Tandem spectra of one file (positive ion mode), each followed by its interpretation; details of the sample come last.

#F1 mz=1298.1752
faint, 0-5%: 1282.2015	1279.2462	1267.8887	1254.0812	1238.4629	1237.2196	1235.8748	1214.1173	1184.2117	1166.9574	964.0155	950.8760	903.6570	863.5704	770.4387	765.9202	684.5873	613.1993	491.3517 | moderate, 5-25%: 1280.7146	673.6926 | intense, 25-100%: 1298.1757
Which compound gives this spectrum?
The ion is C90H153O4+. This ion alone may not settle the call. Elutes at 29.6 min.

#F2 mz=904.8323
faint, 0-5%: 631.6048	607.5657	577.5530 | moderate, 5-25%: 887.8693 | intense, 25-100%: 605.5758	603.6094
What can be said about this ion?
Ion formula probably C57H110NO6+. A better scan would help confirm this. Confidence 0.81. Elutes at 28.9 min.
Peak assignments: 577.5530 C38H73O3+; 603.6094 C41H79O2+; 631.6048 C42H79O3+

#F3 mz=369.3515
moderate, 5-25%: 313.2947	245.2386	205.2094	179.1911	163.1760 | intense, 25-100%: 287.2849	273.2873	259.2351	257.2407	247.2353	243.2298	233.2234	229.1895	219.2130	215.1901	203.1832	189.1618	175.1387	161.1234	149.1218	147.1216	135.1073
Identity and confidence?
Ion formula probably C27H45+. A better scan would help confirm this. Much of the strong signal is not assigned to this ion. Elutes at 29.4 min.

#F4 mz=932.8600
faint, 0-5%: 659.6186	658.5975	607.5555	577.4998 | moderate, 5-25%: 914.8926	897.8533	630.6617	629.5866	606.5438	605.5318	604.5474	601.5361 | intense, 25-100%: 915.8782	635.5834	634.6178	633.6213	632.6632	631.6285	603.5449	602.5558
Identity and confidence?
Ion formula probably C59H114NO6+. Elutes at 29.0 min.

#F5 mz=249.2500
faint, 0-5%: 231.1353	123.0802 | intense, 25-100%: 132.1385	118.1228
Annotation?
Formula: undetermined. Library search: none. Elutes at 29.2 min.

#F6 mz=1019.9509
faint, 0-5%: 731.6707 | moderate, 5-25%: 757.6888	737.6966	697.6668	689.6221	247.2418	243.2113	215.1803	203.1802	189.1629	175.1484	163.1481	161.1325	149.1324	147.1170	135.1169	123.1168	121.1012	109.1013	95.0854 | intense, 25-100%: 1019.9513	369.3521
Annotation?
C72H123O2+; most likely C72H122O2 as [M+H]+. No structure assigned. A better scan would help confirm this. Confidence 0.71. Elutes at 29.6 min.
Peak assignments: 95.0854 C7H11+; 109.1013 C8H13+; 121.1012 C9H13+; 123.1168 C9H15+; 135.1169 C10H15+; 147.1170 C11H15+; 149.1324 C11H17+; 161.1325 C12H17+; 163.1481 C12H19+; 175.1484 C13H19+; 189.1629 C14H21+; 203.1802 C15H23+; 215.1803 C16H23+; 243.2113 C18H27+; 247.2418 C18H31+; 369.3521 C27H45+; 689.6221 C48H81O2+; 697.6668 C51H85+; 731.6707 C51H87O2+; 737.6966 C54H89+; 757.6888 C53H89O2+; 1019.9513 precursor
Chance of each structure for C72H122O2 [M+H]+: CC(C)CCCC(C)C1CCC2C3CC=C4CC(CCCCCCCCC=CCCCCCCCC(=O)OC5CCC6(C)C(=CCC7C6CCC6(C)C(C(C)CCCC(C)C)CCC76)C5)CCC4(C)C3CCC12C 25%; other 75%

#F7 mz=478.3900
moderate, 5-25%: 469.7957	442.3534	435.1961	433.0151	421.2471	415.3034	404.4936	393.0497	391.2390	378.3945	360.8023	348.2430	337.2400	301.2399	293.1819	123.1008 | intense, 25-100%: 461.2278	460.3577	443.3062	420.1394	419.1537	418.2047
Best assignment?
Ion formula probably C29H52NO4+. A better scan would help confirm this. Elutes at 29.9 min.

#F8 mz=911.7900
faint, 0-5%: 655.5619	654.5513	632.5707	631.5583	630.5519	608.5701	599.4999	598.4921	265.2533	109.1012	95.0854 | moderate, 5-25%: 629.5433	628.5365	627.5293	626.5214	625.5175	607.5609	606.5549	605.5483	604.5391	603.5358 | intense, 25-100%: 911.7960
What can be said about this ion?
Ion formula probably C57H106NaO6+. Elutes at 29.0 min.

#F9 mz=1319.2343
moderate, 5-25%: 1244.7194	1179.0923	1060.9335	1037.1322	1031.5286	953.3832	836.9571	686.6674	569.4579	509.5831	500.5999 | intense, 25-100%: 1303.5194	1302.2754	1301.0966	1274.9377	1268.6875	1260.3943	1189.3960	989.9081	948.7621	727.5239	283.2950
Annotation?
The ion is C90H160NO4+. This ion alone may not settle the call. Much of the strong signal is not assigned to this ion. Elutes at 29.4 min.

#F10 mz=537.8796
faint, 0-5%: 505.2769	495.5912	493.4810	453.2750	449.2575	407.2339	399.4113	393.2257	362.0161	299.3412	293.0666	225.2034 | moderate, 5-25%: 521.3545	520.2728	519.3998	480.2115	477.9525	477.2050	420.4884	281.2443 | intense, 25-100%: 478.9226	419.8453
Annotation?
Reads as inorganic or metal-containing ion. A better scan would help confirm this. Confidence 0.78. Elutes at 29.2 min.

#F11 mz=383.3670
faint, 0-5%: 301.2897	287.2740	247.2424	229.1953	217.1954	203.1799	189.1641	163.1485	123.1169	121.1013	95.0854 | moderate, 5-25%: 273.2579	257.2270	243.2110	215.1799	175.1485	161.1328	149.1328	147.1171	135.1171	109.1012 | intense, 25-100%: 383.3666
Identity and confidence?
The ion is C28H47+. Class: Steroids and steroid derivatives. Confidence 1.00. Elutes at 29.0 min.
Peak assignments: 95.0854 C7H11+; 109.1012 C8H13+; 121.1013 C9H13+; 123.1169 C9H15+; 135.1171 C10H15+; 147.1171 C11H15+; 149.1328 C11H17+; 161.1328 C12H17+; 163.1485 C12H19+; 175.1485 C13H19+; 189.1641 C14H21+ (loss of C14H26); 203.1799 C15H23+ (loss of C13H24); 215.1799 C16H23+ (loss of C12H24); 217.1954 C16H25+ (loss of C12H22); 229.1953 C17H25+ (loss of C11H22); 243.2110 C18H27+ (loss of C10H20); 247.2424 C18H31+ (loss of C10H16); 257.2270 C19H29+ (loss of C9H18); 273.2579 C20H33+ (loss of C8H14); 287.2740 C21H35+ (loss of C7H12); 301.2897 C22H37+ (loss of C6H10); 383.3666 precursor
Chance of each structure: Campesterol, CC(C)C(C)CCC(C)C1CCC2C3CC=C4CC(O)CCC4(C)C3CCC12C as [M+H-H2O]+ 30%; 6alpha-hydroxycampestanol, CC(C)C(C)CCC(C)C1CCC2C3CC(O)C4CC(O)CCC4(C)C3CCC12C as [M+H-2H2O]+ 4%; other 66%

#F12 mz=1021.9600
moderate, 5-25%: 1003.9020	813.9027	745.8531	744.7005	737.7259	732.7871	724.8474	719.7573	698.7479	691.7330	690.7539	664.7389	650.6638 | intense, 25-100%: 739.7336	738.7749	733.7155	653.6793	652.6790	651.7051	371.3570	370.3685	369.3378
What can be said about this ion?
Ion formula probably C72H123O2+. What was isolated is the M+2 isotope of that ion. Elutes at 29.5 min.

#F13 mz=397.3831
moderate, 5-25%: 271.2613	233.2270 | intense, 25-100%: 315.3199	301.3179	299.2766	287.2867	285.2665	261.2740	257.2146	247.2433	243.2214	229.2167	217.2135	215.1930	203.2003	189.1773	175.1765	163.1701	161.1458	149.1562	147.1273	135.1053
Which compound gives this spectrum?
Ion formula probably C29H49+. A better scan would help confirm this. Much of the strong signal is not assigned to this ion. Elutes at 29.2 min.

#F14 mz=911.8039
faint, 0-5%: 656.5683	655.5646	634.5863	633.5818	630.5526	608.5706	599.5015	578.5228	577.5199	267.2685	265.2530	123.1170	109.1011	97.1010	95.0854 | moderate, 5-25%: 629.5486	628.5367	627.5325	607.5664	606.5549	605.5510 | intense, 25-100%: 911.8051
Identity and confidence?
C57H108NaO6+; most likely C57H108O6 as [M+Na]+. No structure assigned. Class: Glycerolipids. Confidence 0.87. Elutes at 29.7 min.
Peak assignments: 95.0854 C7H11+; 97.1010 C7H13+; 109.1011 C8H13+; 123.1170 C9H15+; 265.2530 C18H33O+; 267.2685 C18H35O+; 599.5015 C37H68NaO4+; 627.5325 C39H72NaO4+; 655.5646 C41H76NaO4+; 911.8051 precursor

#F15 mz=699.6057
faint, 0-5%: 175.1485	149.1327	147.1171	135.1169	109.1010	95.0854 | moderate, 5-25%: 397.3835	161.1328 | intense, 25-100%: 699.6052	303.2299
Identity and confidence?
Likely SE 29:1/18:2, CCCCCC=CCC=CCCCCCCCC(=O)OC1CCC2(C)C(=CCC3C2CCC2(C)C(C(C)CCC(CC)C(C)C)CCC32)C1 or a close isomer (C47H80O2, [M+Na]+). Class: Steroids and steroid derivatives. Confidence 0.79. Elutes at 29.3 min.
Peak assignments: 147.1171 C11H15+; 161.1328 C12H17+; 303.2299 C18H32NaO2+; 397.3835 C29H49+; 699.6052 precursor
Chance of each structure for C47H80O2 [M+Na]+: SE 29:1/18:2, CCCCCC=CCC=CCCCCCCCC(=O)OC1CCC2(C)C(=CCC3C2CCC2(C)C(C(C)CCC(CC)C(C)C)CCC32)C1 79%; other 21%

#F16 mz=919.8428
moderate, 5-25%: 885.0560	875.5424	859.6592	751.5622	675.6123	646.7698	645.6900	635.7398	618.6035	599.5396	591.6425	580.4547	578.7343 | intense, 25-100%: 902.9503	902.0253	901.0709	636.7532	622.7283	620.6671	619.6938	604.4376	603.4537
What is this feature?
Ion formula probably C57H111N2O6+. This ion alone may not settle the call. Elutes at 28.9 min.

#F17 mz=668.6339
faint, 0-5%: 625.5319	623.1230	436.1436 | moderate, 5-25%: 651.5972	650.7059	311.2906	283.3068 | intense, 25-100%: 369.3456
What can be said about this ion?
The ion is C45H82NO2+. Much of the strong signal is not assigned to this ion. Elutes at 29.4 min.

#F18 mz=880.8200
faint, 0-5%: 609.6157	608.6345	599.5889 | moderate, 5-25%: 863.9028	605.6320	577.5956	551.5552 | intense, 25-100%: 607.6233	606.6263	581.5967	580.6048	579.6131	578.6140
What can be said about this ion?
Ion formula probably C55H108NO6+. What was isolated is the M+2 isotope of that ion. Elutes at 29.1 min.

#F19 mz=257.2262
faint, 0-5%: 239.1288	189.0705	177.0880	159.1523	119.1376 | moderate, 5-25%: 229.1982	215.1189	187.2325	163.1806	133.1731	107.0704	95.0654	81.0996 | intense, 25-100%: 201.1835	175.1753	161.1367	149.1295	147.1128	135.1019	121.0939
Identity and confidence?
The ion is C19H29+. A better scan would help confirm this. Much of the strong signal is not assigned to this ion. Elutes at 29.5 min.

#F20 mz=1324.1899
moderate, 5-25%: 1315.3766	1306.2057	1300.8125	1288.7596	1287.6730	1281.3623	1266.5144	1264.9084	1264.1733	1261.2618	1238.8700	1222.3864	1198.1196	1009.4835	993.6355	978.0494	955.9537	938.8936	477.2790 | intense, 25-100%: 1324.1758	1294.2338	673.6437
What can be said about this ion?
The ion is C90H156NaO4+. This ion alone may not settle the call. Elutes at 29.6 min.

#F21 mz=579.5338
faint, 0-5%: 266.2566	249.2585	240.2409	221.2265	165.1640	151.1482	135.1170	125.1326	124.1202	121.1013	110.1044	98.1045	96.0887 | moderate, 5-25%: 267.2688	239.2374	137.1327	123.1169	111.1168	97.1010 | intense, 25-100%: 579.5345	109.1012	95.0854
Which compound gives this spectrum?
Ion formula probably C37H71O4+. Elutes at 28.9 min.
Peak assignments: 95.0854 C7H11+; 97.1010 C7H13+; 109.1012 C8H13+; 111.1168 C8H15+; 121.1013 C9H13+; 123.1169 C9H15+; 125.1326 C9H17+; 135.1170 C10H15+; 137.1327 C10H17+; 151.1482 C11H19+; 165.1640 C12H21+; 221.2265 C16H29+; 239.2374 C16H31O+; 249.2585 C18H33+; 267.2688 C18H35O+; 579.5345 precursor

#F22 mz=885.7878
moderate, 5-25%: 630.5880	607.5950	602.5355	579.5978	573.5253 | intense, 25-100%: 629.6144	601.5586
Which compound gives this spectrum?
C55H106NaO6+; most likely C55H106O6 as [M+Na]+. No structure assigned. Class: Glycerolipids. A better scan would help confirm this. Confidence 0.92. Elutes at 29.7 min.
Peak assignments: 573.5253 C38H69O3+; 601.5586 C40H73O3+

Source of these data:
Instrument: LTQ Velos ETD
Study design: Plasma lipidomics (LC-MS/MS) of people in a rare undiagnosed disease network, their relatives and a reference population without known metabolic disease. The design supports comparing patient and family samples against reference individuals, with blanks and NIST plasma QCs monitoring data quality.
Run details: method: LC-MS/MS lipidomics positive mode; run type: pooled QC
Title: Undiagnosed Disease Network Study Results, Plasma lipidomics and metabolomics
